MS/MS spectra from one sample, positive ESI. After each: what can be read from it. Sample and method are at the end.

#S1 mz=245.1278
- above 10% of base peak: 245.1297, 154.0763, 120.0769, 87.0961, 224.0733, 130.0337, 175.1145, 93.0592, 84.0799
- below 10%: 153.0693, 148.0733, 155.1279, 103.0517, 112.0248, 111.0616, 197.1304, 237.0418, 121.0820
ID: [M+H]+ of C14H16N2O2; a weak lead is cyclo(L-Phe-D-Pro), O=C1NC(Cc2ccccc2)C(=O)N2CCCC12 or something close to it. Observed at 218 s.

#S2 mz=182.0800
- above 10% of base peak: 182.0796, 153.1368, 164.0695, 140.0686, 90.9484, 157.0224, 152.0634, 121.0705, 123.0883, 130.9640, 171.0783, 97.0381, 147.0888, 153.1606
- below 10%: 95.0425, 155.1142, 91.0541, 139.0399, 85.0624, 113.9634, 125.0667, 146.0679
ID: Ion formula probably C9H12NO3+. A better scan would help confirm this. Observed at 232 s.

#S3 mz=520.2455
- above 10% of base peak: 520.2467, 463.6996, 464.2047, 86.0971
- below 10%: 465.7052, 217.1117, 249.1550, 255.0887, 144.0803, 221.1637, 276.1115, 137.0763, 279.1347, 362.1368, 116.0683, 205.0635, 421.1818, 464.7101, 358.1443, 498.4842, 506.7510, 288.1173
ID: Fragments with one fitting formula: 144.0803 C10H10N+, 116.0683 C5H10NO2+, 86.0971 C5H12N+. No formula scored well. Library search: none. Observed at 221 s.

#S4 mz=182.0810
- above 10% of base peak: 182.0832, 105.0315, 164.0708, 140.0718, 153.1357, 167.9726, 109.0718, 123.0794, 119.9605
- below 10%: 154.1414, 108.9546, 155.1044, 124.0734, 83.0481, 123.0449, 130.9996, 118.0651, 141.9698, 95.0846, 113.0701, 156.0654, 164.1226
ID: Formula candidates: C9H12NO3+ 0.83. If right, neutral C9H11NO3, [M+H]+. If C9H12NO3+: fragment formulas: 164.0708 C9H10NO2+, 156.0654 C7H10NO3+, 124.0734 C7H10NO+, 123.0794 C8H11O+, 123.0449 C7H7O2+, 118.0651 C8H8N+, 105.0315 C7H5O+, 95.0846 C7H11+, 83.0481 C5H7O+. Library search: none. Observed at 227 s.

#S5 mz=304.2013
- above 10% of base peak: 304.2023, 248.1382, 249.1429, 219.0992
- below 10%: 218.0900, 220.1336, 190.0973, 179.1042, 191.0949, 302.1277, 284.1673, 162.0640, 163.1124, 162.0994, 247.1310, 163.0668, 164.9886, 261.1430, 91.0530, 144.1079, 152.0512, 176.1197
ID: Ion C17H26N3O2+, likely [M+H]+ of C17H25N3O2; structure open. A better scan would help confirm this. (p = 0.82). Observed at 213 s.
Peak assignments: 91.0530 C7H7+ | 162.0640 C8H8N3O+ | 163.1124 C11H15O+ | 190.0973 C10H12N3O+ | 218.0900 C11H12N3O2+ (loss of C6H14) | 220.1336 C13H18NO2+ (loss of C4H8N2) | 248.1382 C13H18N3O2+ (loss of C4H8) | 304.2023 precursor

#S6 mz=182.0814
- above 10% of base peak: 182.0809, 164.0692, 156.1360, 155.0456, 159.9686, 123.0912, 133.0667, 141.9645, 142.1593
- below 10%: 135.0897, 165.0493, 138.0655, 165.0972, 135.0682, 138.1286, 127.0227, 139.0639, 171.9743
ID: Ion formula probably C9H12NO3+. May be an in-source fragment. Observed at 226 s.

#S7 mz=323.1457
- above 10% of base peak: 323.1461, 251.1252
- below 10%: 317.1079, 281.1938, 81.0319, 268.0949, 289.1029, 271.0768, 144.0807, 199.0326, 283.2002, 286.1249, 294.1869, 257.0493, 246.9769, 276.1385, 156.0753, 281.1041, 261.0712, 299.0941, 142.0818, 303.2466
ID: Ion formula probably C15H24NaO6+. This ion alone may not settle the call. Observed at 225 s.

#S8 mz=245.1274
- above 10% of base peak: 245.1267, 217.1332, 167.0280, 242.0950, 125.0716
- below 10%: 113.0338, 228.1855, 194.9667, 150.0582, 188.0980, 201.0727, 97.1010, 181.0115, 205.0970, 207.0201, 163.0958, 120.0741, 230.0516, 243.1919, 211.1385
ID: Ion formula C14H17N2O2+; adduct and structure open. A better scan would help confirm this. Observed at 216 s.

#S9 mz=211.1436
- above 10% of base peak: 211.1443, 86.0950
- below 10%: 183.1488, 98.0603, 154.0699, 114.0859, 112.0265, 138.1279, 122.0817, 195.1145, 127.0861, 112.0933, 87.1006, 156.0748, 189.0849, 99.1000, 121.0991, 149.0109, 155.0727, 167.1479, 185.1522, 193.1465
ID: [M+H]+ of C11H18N2O2; a weak lead is Cyclo(proline-leucine), CC(C)CC1NC(=O)C2CCCN2C1=O or something close to it. (p = 0.57). Observed at 230 s.
Peak assignments: 86.0950 C5H12N+ | 98.0603 C5H8NO+ | 121.0991 C9H13+ (loss of C2H6N2O2) | 127.0861 C6H11N2O+ (loss of C5H8O) | 138.1279 C9H16N+ (loss of C2H3NO2) | 183.1488 C10H19N2O+ (loss of CO) | 211.1443 precursor
Possible structures for C11H18N2O2 [M+H]+ (probability): Cyclo(proline-leucine), CC(C)CC1NC(=O)C2CCCN2C1=O: 57% | CCCCC1NC(=O)C2CCCN2C1=O: 6% | other: 37%

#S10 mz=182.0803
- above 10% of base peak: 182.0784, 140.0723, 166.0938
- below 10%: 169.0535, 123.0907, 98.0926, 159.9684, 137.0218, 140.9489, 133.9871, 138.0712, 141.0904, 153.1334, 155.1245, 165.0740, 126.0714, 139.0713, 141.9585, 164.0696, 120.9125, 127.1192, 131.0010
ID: Ion formula probably C9H12NO3+. A better scan would help confirm this. Observed at 219 s.

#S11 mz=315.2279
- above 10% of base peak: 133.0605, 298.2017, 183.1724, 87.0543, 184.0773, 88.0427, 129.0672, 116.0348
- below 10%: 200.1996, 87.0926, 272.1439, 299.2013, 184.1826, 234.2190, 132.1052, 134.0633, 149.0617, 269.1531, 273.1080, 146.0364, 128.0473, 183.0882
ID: Likely Asn-C12:0, CCCCCCCCCCCC(=O)NC(CC(N)=O)C(=O)O or a close isomer (C16H30N2O4, [M+H]+). Class: Carboxylic acids and derivatives. (p = 0.75). Observed at 226 s.
Peak assignments: 87.0543 C3H7N2O+ | 87.0926 C4H11N2+ | 116.0348 C4H6NO3+ | 128.0473 C9H6N+ | 133.0605 C4H9N2O3+ | 183.1724 C12H23O+ | 200.1996 C12H26NO+ | 298.2017 C16H28NO4+ (loss of NH3)

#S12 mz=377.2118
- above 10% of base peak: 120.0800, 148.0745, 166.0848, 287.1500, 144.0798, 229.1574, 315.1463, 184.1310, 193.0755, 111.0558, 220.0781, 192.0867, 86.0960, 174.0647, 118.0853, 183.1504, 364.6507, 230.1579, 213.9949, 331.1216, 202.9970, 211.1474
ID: Fragments with one fitting formula: 118.0853 C5H12NO2+, 111.0558 C5H7N2O+, 86.0960 C5H12N+. No formula scored well. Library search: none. Observed at 216 s.

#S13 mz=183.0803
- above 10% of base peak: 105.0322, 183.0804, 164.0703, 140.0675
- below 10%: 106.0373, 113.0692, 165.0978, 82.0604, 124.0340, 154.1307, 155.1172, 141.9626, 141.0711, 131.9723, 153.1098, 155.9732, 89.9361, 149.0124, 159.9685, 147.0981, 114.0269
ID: Ion C13H11O+, likely [M+H]+ of C13H10O; structure open. (p = 0.87). Observed at 228 s.
Peak assignments: 105.0322 C7H5O+ (loss of C6H6) | 183.0804 precursor
Possible structures for C13H10O [M+H]+ (probability): Benzophenone, O=C(c1ccccc1)c1ccccc1: 43% | 2-(3-phenylpropa-1,2-dienyl)furan, C(=Cc1ccccc1)=Cc1ccco1: 4% | Atractylodin, CC=CC#CC#CC=Cc1ccco1: 3% | other: 50%

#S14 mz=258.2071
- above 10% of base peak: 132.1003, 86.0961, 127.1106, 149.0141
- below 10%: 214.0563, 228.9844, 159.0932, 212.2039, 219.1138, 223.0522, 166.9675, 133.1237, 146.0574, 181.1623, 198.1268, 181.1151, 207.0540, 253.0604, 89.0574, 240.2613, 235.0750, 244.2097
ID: Ion C14H28NO3+, likely [M+H]+ of C14H27NO3; structure open. Class: Carboxylic acids and derivatives. (p = 0.84). Observed at 223 s.
Peak assignments: 86.0961 C5H12N+ | 127.1106 C8H15O+ | 132.1003 C6H14NO2+
Possible structures for C14H27NO3 [M+H]+ (probability): Leu-C8:0, CCCCCCCC(=O)NC(CC(C)C)C(=O)O: 6% | 3-methyl-2-(octanoylamino)pentanoic acid, CCCCCCCC(=O)NC(C(=O)O)C(C)CC (in silico): 5% | other: 89%

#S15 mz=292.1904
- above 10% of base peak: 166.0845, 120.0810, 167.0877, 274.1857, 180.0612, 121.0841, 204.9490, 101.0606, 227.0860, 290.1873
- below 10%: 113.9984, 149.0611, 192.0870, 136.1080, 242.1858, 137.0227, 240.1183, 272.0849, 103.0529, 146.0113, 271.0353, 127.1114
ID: Likely Phe-C8:0, CCCCCCCC(=O)NC(Cc1ccccc1)C(=O)O or a close isomer (C17H25NO3, [M+H]+). (p = 0.75). Observed at 229 s.
Peak assignments: 101.0606 C5H9O2+ | 103.0529 C8H7+ | 120.0810 C8H10N+ | 127.1114 C8H15O+ | 137.0227 C7H5O3+ | 166.0845 C9H12NO2+
Possible structures for C17H25NO3 [M+H]+ (probability): Phe-C8:0, CCCCCCCC(=O)NC(Cc1ccccc1)C(=O)O: 41% | 2-[(3-ethyl-4-methylpentanoyl)amino]-3-phenylpropanoic acid, CCC(CC(=O)NC(Cc1ccccc1)C(=O)O)C(C)C: 8% | 2-(5,5-dimethylhexanoylamino)-3-phenylpropanoic acid, CC(C)(C)CCCC(=O)NC(Cc1ccccc1)C(=O)O: 6% | 3-phenyl-2-(3,4,4-trimethylpentanoylamino)propanoic acid, CC(CC(=O)NC(Cc1ccccc1)C(=O)O)C(C)(C)C: 3% | other: 42%

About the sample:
Species: Escherichia coli
Mass spectrometer: maXis 4G
Preparation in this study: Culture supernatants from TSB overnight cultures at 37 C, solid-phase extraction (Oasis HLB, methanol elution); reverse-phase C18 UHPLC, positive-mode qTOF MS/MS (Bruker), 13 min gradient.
Medium: tryptic soy broth
Material: culture supernatant
Extract: solid-phase extraction, methanol eluate
Title: AMG Bloom Attack
Repository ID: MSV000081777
